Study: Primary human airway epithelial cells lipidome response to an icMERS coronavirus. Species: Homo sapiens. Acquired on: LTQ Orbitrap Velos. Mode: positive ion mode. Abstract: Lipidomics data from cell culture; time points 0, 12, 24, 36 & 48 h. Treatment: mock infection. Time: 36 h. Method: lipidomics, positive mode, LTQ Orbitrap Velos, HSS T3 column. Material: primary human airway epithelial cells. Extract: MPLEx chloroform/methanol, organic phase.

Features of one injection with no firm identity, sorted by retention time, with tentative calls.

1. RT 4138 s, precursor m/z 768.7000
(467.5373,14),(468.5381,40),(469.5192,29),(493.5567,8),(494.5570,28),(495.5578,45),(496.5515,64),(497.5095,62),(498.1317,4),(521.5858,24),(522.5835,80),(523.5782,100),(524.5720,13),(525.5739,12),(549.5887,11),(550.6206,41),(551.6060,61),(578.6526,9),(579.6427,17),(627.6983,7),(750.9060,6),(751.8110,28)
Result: Ion formula probably C47H92NO6+. The selected precursor is its M+2 isotope peak.

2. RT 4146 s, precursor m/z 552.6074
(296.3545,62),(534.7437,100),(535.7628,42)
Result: Ion formula probably C37H78NO+.

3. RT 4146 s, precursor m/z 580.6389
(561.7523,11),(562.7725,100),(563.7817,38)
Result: Ion formula probably C39H82NO+.

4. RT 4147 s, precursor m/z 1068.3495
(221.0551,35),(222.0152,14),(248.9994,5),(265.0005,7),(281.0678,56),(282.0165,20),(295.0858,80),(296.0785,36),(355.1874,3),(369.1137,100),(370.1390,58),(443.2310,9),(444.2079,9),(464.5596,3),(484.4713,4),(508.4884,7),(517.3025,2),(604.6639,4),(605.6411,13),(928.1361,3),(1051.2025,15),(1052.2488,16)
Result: Likely siloxane background ion. A better scan would help confirm this.

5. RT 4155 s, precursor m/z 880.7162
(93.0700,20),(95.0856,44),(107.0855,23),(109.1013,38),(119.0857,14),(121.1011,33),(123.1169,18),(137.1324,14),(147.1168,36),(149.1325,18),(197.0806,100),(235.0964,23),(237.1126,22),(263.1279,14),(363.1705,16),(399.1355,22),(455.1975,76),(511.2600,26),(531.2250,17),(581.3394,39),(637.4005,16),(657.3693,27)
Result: Fragments with one fitting formula: 149.1325 C11H17+, 147.1168 C11H15+, 137.1324 C10H17+, 123.1169 C9H15+, 121.1011 C9H13+, 119.0857 C9H11+, 109.1013 C8H13+, 107.0855 C8H11+, 95.0856 C7H11+, 93.0700 C7H9+.

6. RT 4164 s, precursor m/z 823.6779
(93.0700,9) C7H9+,(95.0856,31) C7H11+,(97.1012,15) C7H13+,(107.0854,7) C8H11+,(109.1012,26) C8H13+,(121.1011,28) C9H13+,(123.1168,14) C9H15+,(135.1167,22) C10H15+,(137.1324,8) C10H17+,(149.1323,10) C11H17+,(219.2103,9) C16H27+,(237.2208,7) C16H29O+,(519.4387,16),(521.4556,20),(541.4224,10),(543.4383,9),(547.4714,34),(569.4531,21),(573.4882,15),(575.5013,11),(595.4688,12) C37H64NaO4+,(823.6774,100) C51H92NaO6+ precursor
Result: Ion formula probably C51H92NaO6+.

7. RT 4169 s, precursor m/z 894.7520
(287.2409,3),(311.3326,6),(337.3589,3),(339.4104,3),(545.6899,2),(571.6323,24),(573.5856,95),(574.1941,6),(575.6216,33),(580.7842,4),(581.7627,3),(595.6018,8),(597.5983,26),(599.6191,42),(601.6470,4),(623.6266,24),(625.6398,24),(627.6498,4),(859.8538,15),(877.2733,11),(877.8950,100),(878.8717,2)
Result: Ion formula probably C57H100NO6+.

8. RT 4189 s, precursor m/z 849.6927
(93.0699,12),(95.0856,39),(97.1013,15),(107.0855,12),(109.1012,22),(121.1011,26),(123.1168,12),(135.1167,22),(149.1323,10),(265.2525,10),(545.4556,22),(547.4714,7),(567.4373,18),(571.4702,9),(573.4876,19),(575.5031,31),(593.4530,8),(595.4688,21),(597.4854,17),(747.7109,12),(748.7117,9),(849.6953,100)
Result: Fragments with one fitting formula: 149.1323 C11H17+, 135.1167 C10H15+, 123.1168 C9H15+, 121.1011 C9H13+, 109.1012 C8H13+, 107.0855 C8H11+, 97.1013 C7H13+, 95.0856 C7H11+, 93.0699 C7H9+.

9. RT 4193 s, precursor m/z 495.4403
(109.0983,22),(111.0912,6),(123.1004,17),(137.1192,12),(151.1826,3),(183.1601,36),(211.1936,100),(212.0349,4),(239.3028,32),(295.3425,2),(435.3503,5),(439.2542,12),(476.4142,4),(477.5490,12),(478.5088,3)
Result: Composition C31H59O4+; not identified further. A better scan would help confirm this.

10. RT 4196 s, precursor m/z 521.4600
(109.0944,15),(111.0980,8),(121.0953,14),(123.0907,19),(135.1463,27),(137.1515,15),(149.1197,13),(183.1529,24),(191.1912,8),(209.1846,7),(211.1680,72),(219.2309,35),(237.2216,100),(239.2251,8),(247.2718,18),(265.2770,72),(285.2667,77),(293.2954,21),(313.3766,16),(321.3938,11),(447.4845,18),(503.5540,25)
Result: Composition C33H61O4+; not identified further. A better scan would help confirm this.

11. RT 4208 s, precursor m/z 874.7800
(548.6136,5) C38H78N+,(549.5892,5),(550.6116,3),(551.5817,2),(573.6307,16) C41H81+,(574.6411,52),(575.6477,71) C41H83+,(576.6409,60) C40H82N+,(577.6212,65),(601.6357,13),(602.6451,46),(603.6359,59),(604.6369,6),(605.6328,5),(839.8861,15),(857.2599,16),(857.9115,100),(858.7488,3)
Result: Composition C55H104NO6+; not identified further. Likely class: Glycerolipids. A better scan would help confirm this.

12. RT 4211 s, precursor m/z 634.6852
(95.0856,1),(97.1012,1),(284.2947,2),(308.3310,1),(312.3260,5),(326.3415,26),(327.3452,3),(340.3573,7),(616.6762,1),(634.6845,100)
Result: Formula candidates: C43H88NO+ (score 0.85, explains 89%). If right, neutral C43H87NO, [M+H]+. Under C43H88NO+: main product ions: 340.3573 C22H46NO+, 326.3415 C21H44NO+, 312.3260 C20H42NO+, 284.2947 C18H38NO+.

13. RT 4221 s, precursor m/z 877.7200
(569.5300,9),(571.5790,8),(573.6039,5),(575.6063,10),(577.5914,2),(578.5633,2),(595.5684,80) C38H75O4+,(596.5950,5),(597.5800,100) C38H77O4+,(598.5237,7),(599.6343,3),(601.7164,5),(603.6342,2),(621.5829,19),(623.5907,70),(624.5396,5),(625.6077,7),(649.6401,7),(821.7699,5),(859.9342,4),(860.9081,5)
Result: Likely formula C55H98O6 ([M+Na]+, ion C55H98NaO6+). Likely class: Glycerolipids. A better scan would help confirm this.

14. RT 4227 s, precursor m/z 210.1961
(96.0809,15) C6H10N+,(98.0965,25) C6H12N+,(100.1120,4),(110.0963,2),(113.1073,11) C6H13N2+ (C6H11N lost),(128.0705,3),(136.1119,4) C9H14N+ (C3H10N2 lost),(138.1277,27) C9H16N+ (C3H8N2 lost),(148.1120,7),(149.1200,6),(150.0911,7),(150.1276,12) C10H16N+ (C2H8N2 lost),(151.1231,5) C9H15N2+ (C3H9N lost),(152.1064,3),(153.1095,2),(153.1385,100) C9H17N2+ (C3H7N lost),(164.1068,9),(168.1022,2),(168.1380,11),(178.1223,3),(192.1382,6),(193.1695,10) C12H21N2+ (NH3 lost)
Result: Likely formula C12H23N3 ([M+H]+, ion C12H24N3+).

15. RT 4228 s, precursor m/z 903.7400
(569.6075,3),(575.5986,3),(595.5732,15) C37H75N2O3+,(596.5992,4),(597.6051,31),(598.5516,4),(599.6957,5),(601.6414,9) C41H81N2+,(602.5869,3),(604.6772,3),(619.8048,2),(621.6108,67) C43H77N2+,(622.6179,8),(623.6294,100) C41H83O3+,(624.5859,11) C43H76O2+•,(625.5737,5) C39H77O5+,(647.6440,4),(649.6278,35),(650.6119,7),(885.0699,4),(886.0317,11),(886.9592,7)
Result: Ion formula probably C54H99N2O8+.

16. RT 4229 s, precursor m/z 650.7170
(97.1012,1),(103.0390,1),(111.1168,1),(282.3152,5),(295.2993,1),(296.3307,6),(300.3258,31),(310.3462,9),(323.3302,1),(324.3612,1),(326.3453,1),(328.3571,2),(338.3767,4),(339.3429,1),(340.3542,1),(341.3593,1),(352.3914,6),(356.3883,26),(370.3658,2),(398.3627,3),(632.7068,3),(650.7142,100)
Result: Formula candidates: C44H92NO+ (score 0.71, explains 81%). If right, neutral C44H91NO, [M+H]+. Under C44H92NO+: fragments: 632.7068 C44H90N+, 356.3883 C23H50NO+, 352.3914 C24H50N+, 338.3767 C23H48N+, 328.3571 C21H46NO+, 323.3302 C22H43O+, 310.3462 C21H44N+, 300.3258 C19H42NO+, 296.3307 C20H42N+, 295.2993 C20H39O+, 282.3152 C19H40N+.

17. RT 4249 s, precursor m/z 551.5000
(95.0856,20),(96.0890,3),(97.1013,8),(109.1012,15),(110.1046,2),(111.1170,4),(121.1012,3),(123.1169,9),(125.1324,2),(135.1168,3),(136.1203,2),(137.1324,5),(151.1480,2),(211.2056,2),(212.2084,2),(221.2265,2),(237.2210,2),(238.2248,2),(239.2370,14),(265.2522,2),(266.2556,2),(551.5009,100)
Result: Formula candidates: C35H67O4+ (score 0.28, explains 83%). Fragments with one fitting formula: 151.1480 C11H19+, 137.1324 C10H17+, 135.1168 C10H15+, 125.1324 C9H17+, 123.1169 C9H15+, 121.1012 C9H13+, 111.1170 C8H15+, 109.1012 C8H13+, 97.1013 C7H13+, 95.0856 C7H11+.

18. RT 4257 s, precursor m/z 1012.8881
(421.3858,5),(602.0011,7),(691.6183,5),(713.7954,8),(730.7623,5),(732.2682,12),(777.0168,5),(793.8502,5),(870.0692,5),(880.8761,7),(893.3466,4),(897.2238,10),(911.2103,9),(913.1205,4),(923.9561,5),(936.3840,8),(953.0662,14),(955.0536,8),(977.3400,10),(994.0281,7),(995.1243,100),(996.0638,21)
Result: Ion formula probably C64H118NO7+.

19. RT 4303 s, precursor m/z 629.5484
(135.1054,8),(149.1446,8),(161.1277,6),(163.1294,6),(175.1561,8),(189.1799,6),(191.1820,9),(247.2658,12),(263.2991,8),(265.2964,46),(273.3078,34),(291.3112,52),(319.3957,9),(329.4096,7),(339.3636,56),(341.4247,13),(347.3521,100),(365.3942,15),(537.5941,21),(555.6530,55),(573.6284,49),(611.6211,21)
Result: Composition C41H73O4+; not identified further. A better scan would help confirm this.

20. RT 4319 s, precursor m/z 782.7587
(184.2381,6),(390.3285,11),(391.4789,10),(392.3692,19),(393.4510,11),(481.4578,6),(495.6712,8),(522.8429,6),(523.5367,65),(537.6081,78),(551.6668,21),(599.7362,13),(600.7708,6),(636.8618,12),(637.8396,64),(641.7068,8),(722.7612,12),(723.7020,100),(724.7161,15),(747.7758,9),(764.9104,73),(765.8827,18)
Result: Ion formula probably C49H100NO5+.

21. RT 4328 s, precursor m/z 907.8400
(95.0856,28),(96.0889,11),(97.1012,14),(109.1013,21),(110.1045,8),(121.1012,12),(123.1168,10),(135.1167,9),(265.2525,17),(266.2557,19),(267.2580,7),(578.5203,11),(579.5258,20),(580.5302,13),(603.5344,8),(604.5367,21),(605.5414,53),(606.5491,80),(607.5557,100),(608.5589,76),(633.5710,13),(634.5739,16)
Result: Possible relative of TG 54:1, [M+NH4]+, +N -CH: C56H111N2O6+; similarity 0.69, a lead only. Fragments with one fitting formula: 135.1167 C10H15+, 123.1168 C9H15+, 121.1012 C9H13+, 109.1013 C8H13+, 97.1012 C7H13+, 95.0856 C7H11+.

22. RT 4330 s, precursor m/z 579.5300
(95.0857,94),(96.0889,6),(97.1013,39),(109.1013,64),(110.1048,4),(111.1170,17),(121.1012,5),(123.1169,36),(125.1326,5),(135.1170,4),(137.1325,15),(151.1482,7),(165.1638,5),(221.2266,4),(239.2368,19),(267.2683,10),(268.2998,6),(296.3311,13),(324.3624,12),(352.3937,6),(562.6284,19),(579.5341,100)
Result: Fragments with one fitting formula: 151.1482 C11H19+, 137.1325 C10H17+, 125.1326 C9H17+, 123.1169 C9H15+, 121.1012 C9H13+, 111.1170 C8H15+, 109.1013 C8H13+, 97.1013 C7H13+, 95.0857 C7H11+.
